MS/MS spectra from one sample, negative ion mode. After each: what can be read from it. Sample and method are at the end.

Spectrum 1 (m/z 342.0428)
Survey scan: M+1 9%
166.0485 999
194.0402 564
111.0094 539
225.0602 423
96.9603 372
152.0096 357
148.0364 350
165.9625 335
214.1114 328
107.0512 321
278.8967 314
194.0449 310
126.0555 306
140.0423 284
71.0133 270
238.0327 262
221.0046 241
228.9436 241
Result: No annotation. Retention time: 1.2 min. Collision energy 15.

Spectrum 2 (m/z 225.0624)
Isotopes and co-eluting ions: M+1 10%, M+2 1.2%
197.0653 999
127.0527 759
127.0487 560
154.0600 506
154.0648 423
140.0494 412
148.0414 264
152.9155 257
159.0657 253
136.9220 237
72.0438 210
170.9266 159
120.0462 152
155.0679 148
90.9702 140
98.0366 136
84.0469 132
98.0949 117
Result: Ion C8H9N4O4-, likely [M-H]- of C8H10N4O4; structure open. Retention time: 1.2 min. Collision energy 15.

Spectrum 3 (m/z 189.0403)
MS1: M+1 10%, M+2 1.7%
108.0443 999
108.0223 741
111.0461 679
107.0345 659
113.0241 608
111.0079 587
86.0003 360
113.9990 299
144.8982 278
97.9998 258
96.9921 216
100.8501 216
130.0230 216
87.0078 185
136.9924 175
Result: Tentative composition C7H9O6-. Retention time: 1.3 min. Collision energy 15.
Peak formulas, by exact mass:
  113.0241 C5H5O3- (C2H4O3 lost)
  111.0461 C6H7O2- (CH2O4 lost)
  111.0079 C5H3O3- (C2H6O3 lost)
  107.0345 C3H7O4- (C4H2O2 lost)
  96.9921 C4HO3- (C3H8O3 lost)
  87.0078 C3H3O3-
Structure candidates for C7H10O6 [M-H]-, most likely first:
  0.10 2-prop-2-enylbutanediperoxoic acid, C=CCC(CC(=O)OO)C(=O)OO
  0.04 2-O-methylascorbic acid, COC1=C(O)C(C(O)CO)OC1=O
  0.04 COC(=O)C1OC(=O)C(O)C1(C)O
  0.82 other

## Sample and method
Mass spectrometer: Waters SYNAPT G2-S
